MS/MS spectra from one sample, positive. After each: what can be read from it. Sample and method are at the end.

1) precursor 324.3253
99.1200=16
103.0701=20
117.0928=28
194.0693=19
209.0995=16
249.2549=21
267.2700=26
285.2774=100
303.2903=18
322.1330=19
Ion formula probably C21H42NO+. This scan alone may not settle the call. Some main peaks are unassigned, so the spectrum may be mixed. Elutes at 8.2 min.

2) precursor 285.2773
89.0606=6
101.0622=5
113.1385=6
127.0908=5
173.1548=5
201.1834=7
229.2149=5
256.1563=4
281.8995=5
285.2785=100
Composition C18H37O2+; not identified further. Elutes at 8.2 min.

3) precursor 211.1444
97.0999=5 "C7H13+"
100.0764=4 "C5H10NO+"
132.8529=4
155.1503=5
211.1459=100 "C11H19N2O2+ (precursor)"
Likely formula C11H18N2O2 ([M+H]+, ion C11H19N2O2+). Likely class: Carboxylic acids and derivatives. This scan alone may not settle the call. (p = 0.73). Elutes at 8.3 min.
Structure candidates for C11H18N2O2 [M+H]+, most likely first: 29% Cyclo(proline-leucine), CC(C)CC1NC(=O)C2CCCN2C1=O; 71% none of these

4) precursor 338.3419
95.0845=3 "C7H11+"
97.1002=3 "C7H13+"
98.1056=3
109.0998=2 "C8H13+"
111.1160=2 "C8H15+"
184.1669=2
303.3077=5 "C22H39+"
321.3152=12 "C22H41O+"
322.3220=3
338.3414=100 "C22H44NO+ (precursor)"
Tentatively the lipid FA 22:1 amide (C22H43NO, [M+H]+). (p = 0.60). Elutes at 8.5 min.

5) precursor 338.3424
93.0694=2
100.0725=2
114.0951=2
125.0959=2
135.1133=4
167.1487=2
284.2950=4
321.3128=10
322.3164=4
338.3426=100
Tentatively the lipid FA 22:1 amide (C22H43NO, [M+H]+). Elutes at 8.5 min.

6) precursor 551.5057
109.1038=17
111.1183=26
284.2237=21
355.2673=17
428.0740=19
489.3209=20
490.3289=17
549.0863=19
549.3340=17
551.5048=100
Small ions: 111.1183 C8H15+. No formula scored well. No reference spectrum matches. Elutes at 8.6 min.

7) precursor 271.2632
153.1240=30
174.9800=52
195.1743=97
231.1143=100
Ion formula probably C17H35O2+. Elutes at 8.6 min.

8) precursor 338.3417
111.1180=6 "C8H15+"
114.0906=4 "C6H12NO+"
139.1133=3 "C9H15O+"
163.1487=6 "C12H19+"
170.1554=3 "C10H20NO+"
198.1824=3
303.3052=5 "C22H39+"
321.3134=17 "C22H41O+"
322.3167=3
338.3418=100 "C22H44NO+ (precursor)"
Tentatively the lipid FA 22:1 amide (C22H43NO, [M+H]+). (p = 0.55). Elutes at 8.6 min.

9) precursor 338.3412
95.0857=3 "C7H11+"
97.1008=5 "C7H13+"
111.0822=3
177.1633=3 "C13H21+"
184.1645=3
226.2188=5 "C14H28NO+"
255.2468=3
321.3161=19 "C22H41O+"
322.3210=6
338.3410=100 "C22H44NO+ (precursor)"
Ion formula probably C22H44NO+. (p = 0.87). Elutes at 8.6 min.

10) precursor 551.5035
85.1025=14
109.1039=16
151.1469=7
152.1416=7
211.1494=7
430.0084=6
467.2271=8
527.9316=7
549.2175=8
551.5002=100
Small ions: 85.1025 C6H13+. No formula scored well. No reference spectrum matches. Elutes at 8.6 min.

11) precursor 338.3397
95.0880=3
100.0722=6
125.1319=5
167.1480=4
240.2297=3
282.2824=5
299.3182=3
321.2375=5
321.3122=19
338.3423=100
Ion formula probably C22H44NO+. Elutes at 8.6 min.

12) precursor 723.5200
97.1040=6
299.2551=6 "C18H35O3+"
383.1333=4
551.3387=4
551.4434=21 "C30H64O6P+"
551.4991=100
552.5018=48
553.4608=5
553.5187=4
664.4609=4
Ion formula probably C38H76O10P+. Elutes at 8.6 min.

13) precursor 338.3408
88.0743=3 "C4H10NO+"
97.0973=3
123.1210=3
128.1051=5 "C7H14NO+"
184.1696=6 "C11H22NO+"
198.1820=5
303.3135=4
321.3117=14 "C22H41O+"
322.3120=5 "C21H40NO+"
338.3409=100 "C22H44NO+ (precursor)"
Tentatively the lipid FA 22:1 amide (C22H43NO, [M+H]+). (p = 0.57). Elutes at 8.6 min.

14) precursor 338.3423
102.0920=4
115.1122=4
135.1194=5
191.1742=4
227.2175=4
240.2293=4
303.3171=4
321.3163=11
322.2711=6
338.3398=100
Composition C22H44NO+; not identified further. This scan alone may not settle the call. Elutes at 8.7 min.

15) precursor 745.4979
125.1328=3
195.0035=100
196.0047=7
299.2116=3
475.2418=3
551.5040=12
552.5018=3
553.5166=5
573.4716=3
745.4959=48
Likely formula C38H75O10P ([M+Na]+, ion C38H75NaO10P+). Likely class: Glycerophospholipids. (p = 0.88). Elutes at 8.7 min.

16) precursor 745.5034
195.0018=100 "C3H9NaO6P+"
195.9822=3
211.0972=3
299.0600=4
300.0693=3
551.5051=14
552.5063=10
553.5200=7 "C35H69O4+"
693.3383=3
745.5048=55 "C38H75NaO10P+ (precursor)"
Ion formula probably C38H75NaO10P+. Likely class: Glycerophospholipids. (p = 0.60). Elutes at 8.7 min.

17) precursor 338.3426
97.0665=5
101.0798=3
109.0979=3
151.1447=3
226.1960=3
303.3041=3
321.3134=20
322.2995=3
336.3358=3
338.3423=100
Tentatively the lipid FA 22:1 amide (C22H43NO, [M+H]+). Elutes at 8.8 min.

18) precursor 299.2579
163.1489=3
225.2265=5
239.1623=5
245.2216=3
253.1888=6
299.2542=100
Ion formula probably C18H35O3+. This scan alone may not settle the call. Elutes at 8.8 min.

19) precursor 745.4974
117.0903=6 "C6H13O2+"
176.9943=4
195.0041=100
551.5003=11
552.4958=6
553.4681=4
553.5086=6
573.4698=4
574.3122=4
745.4965=76 "C38H75NaO10P+ (precursor)"
Likely formula C38H75O10P ([M+Na]+, ion C38H75NaO10P+). Likely class: Glycerophospholipids. (p = 0.97). Elutes at 8.9 min.

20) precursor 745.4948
87.0452=5 "C4H7O2+"
123.1159=4
195.0042=100
196.0096=7
551.4486=8
551.4921=25
552.5049=12
553.5166=7
573.4405=5
745.4952=85 "C38H75NaO10P+ (precursor)"
Ion formula probably C38H75NaO10P+. (p = 0.87). Elutes at 8.9 min.

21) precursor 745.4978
95.0846=5
176.9940=6
195.0026=100 "C3H9NaO6P+"
196.0012=7
365.2845=5
401.2249=6
429.1004=5
551.4973=17
552.5202=12
745.4922=72 "C38H75NaO10P+ (precursor)"
Likely formula C38H75O10P ([M+Na]+, ion C38H75NaO10P+). (p = 0.89). Elutes at 8.9 min.

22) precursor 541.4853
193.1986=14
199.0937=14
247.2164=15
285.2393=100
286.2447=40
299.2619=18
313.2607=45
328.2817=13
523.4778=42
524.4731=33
Ion formula probably C33H65O5+. This scan alone may not settle the call. Some main peaks are unassigned, so the spectrum may be mixed. Elutes at 8.9 min.

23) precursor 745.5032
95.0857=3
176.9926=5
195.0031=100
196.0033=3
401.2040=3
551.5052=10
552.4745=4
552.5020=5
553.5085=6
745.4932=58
Ion formula probably C38H75NaO10P+. This scan alone may not settle the call. (p = 0.80). Elutes at 8.9 min.

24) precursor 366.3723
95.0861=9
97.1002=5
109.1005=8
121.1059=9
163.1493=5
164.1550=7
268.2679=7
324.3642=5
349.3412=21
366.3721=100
Ion formula probably C24H48NO+. This scan alone may not settle the call. Elutes at 8.9 min.

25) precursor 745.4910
176.9766=5
195.0015=100 "C3H9NaO6P+"
196.0096=8
327.2875=6 "C20H39O3+"
551.5146=9
552.4199=7
552.5105=8
685.4666=5
686.4233=6
745.4946=66 "C38H75NaO10P+ (precursor)"
Likely formula C38H75O10P ([M+Na]+, ion C38H75NaO10P+). Likely class: Glycerophospholipids. This scan alone may not settle the call. (p = 0.84). Elutes at 9.0 min.

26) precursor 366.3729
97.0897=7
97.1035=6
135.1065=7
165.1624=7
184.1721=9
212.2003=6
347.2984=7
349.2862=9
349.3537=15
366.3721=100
Ion formula probably C24H48NO+. This scan alone may not settle the call. Elutes at 9.0 min.

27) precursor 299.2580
89.0631=7
111.1176=15 "C8H15+"
167.1436=6 "C11H19O+"
282.2667=7
299.2546=100 "C18H35O3+ (precursor)"
Ion formula probably C18H35O3+. (p = 0.51). Elutes at 9.1 min.

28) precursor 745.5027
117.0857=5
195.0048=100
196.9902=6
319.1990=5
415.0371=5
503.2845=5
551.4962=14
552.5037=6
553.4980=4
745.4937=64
Likely formula C38H75O10P ([M+Na]+, ion C38H75NaO10P+). Likely class: Glycerophospholipids. (p = 0.76). Elutes at 9.2 min.

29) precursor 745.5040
195.0036=100
196.0100=5
359.9734=4
401.2052=4
475.2496=5
551.4439=4
551.5079=6 "C35H67O4+"
552.5104=6
553.5046=4
745.4949=82 "C38H75NaO10P+ (precursor)"
Ion formula probably C38H75NaO10P+. Likely class: Glycerophospholipids. (p = 0.60). Elutes at 9.2 min.

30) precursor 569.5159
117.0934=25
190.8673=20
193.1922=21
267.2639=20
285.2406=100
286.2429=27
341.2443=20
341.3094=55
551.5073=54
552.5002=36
Ion formula probably C35H69O5+. Some main peaks are unassigned, so the spectrum may be mixed. Elutes at 9.4 min.

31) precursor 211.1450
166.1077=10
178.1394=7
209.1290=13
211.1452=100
Ion formula probably C11H19N2O2+. This scan alone may not settle the call. Elutes at 9.4 min.

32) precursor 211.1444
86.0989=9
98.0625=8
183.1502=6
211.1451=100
Likely formula C11H18N2O2 ([M+H]+, ion C11H19N2O2+). Elutes at 9.4 min.

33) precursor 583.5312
95.0844=8 "C7H11+"
271.2371=4
299.2580=98 "C18H35O3+"
300.2640=19
327.2900=5 "C20H39O3+"
341.3046=100 "C21H41O3+"
342.3123=14
343.3180=7
565.5189=70 "C36H69O4+"
566.5266=20
Ion formula probably C36H71O5+. Elutes at 9.6 min.

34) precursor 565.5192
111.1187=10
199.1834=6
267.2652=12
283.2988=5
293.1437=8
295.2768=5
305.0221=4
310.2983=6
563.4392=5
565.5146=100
Composition C36H69O4+; not identified further. This ion alone may not settle the call. Elutes at 9.6 min.

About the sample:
Species: Staphylococcus pasteuri
Acquired on: maXis
Extract: methanol
Material: bacterial culture supernatant extract
Setting: healthy human skin isolate
Medium: Tryptic Soy Broth
Dataset: Staphylococcus healthy skin isolates
MassIVE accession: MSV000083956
